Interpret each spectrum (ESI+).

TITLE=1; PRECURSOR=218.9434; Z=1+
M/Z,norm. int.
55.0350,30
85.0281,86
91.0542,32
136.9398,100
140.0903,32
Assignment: Reads as salt cluster ion (C2H6O6PNaK+). This scan alone may not settle the call. (p = 0.95). It comes off at 420 s. Energy setting: 35.

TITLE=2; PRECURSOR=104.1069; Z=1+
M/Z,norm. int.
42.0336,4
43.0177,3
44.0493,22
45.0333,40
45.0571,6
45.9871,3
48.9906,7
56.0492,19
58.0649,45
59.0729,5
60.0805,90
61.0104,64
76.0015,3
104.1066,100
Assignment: Likely Choline, C[N+](C)(C)CCO or a close isomer (C5H14NO, [M]+). Likely class: Organonitrogen compounds. (p = 0.84). It comes off at 421 s. Energy setting: 35.
Possible structures for C5H14NO [M]+ (probability): Choline, C[N+](C)(C)CCO (0.45) | not listed (0.55)
Assigned peaks: 42.0336 C2H4N+ loss of C3H10O | 44.0493 C2H6N+ loss of C3H8O | 45.0333 C2H5O+ loss of C3H9N | 56.0492 C3H6N+ loss of C2H8O | 58.0649 C3H8N+ loss of C2H6O | 60.0805 C3H10N+ loss of C2H4O | 104.1066 C5H14NO+ (precursor)

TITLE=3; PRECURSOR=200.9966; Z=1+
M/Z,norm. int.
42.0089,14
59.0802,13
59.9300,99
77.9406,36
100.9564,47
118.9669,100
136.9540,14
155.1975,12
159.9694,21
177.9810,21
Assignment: Reads as inorganic or metal-containing ion. (p = 0.80). It comes off at 423 s. Energy setting: 35.

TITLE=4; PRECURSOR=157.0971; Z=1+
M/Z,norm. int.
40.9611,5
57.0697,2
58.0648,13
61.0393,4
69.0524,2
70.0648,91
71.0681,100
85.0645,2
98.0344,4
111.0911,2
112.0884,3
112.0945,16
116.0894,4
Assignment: Composition C7H13N2O2+; not identified further. Some main peaks are unassigned, so the spectrum may be mixed. It comes off at 420 s. Energy setting: 35.

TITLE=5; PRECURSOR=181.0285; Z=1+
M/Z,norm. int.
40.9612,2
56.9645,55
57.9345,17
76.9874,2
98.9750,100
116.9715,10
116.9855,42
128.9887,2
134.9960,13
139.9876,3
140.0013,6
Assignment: Reads as inorganic or metal-containing ion. (p = 0.80). It comes off at 420 s. Energy setting: 35.

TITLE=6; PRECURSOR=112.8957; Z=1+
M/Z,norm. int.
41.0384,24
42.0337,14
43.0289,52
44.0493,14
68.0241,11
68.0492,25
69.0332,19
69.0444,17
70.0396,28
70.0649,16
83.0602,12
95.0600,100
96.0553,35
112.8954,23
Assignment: No formula scored well. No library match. It comes off at 424 s. Energy setting: 35.

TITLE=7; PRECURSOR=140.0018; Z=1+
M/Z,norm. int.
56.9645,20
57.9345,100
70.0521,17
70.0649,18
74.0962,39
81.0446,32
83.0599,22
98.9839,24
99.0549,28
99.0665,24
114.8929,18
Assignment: Reads as inorganic or metal-containing ion. This scan alone may not settle the call. (p = 0.78). It comes off at 423 s. Energy setting: 35.

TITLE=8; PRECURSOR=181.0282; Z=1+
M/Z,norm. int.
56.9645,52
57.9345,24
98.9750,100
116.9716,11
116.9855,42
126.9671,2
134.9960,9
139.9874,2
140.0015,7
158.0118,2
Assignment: Reads as inorganic or metal-containing ion. (p = 0.80). It comes off at 425 s. Energy setting: 35.

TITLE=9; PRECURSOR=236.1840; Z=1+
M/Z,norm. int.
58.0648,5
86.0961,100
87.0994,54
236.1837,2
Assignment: C14H23N2O+; most likely C14H22N2O as [M+H]+. No structure assigned. What was isolated is the M+1 isotope of that ion. (p = 0.92). It comes off at 420 s. Energy setting: 35.

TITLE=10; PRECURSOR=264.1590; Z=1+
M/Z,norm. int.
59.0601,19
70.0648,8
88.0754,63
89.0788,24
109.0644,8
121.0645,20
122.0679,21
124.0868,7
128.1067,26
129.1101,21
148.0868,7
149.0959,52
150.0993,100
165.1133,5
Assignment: C15H22NO3+; most likely C15H21NO3 as [M+H]+. No structure assigned. Some main peaks are unassigned, so the spectrum may be mixed. It comes off at 425 s. Energy setting: 35.

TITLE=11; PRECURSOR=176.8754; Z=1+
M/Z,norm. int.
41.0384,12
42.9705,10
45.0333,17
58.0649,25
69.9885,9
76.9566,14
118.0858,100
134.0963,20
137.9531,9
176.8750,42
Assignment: No formula scored well. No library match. It comes off at 420 s. Energy setting: 35.

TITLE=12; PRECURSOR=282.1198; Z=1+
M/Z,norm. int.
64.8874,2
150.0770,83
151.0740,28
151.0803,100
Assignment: Composition C11H16N5O4+; not identified further. (p = 0.98). It comes off at 422 s. Energy setting: 35.
Assigned peaks: 150.0770 C6H8N5+ loss of C5H8O4

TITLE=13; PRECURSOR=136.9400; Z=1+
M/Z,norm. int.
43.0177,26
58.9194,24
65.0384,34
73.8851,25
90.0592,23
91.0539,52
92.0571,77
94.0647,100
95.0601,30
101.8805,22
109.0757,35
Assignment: No formula scored well. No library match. It comes off at 425 s. Energy setting: 35.

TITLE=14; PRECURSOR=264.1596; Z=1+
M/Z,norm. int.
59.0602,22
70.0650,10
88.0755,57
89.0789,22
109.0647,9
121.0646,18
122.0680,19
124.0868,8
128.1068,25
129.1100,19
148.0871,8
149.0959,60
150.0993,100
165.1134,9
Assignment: C15H22NO3+; most likely C15H21NO3 as [M+H]+. No structure assigned. Some main peaks are unassigned, so the spectrum may be mixed. It comes off at 420 s. Energy setting: 35.

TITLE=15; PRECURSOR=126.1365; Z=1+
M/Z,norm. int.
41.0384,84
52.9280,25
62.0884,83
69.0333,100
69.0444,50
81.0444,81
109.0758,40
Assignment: No formula scored well. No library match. It comes off at 421 s. Energy setting: 35.

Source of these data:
Source: Homo sapiens
MS platform: Thermo Orbitrap Fusion Lumos Tribrid
Method: HILIC positive
Material: bone marrow serum
Clinical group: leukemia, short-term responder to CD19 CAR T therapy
Treatment: CD19 CAR T cell therapy
Time: day 28 after CAR T infusion
Run details: sample source: Bone marrow serum
Project: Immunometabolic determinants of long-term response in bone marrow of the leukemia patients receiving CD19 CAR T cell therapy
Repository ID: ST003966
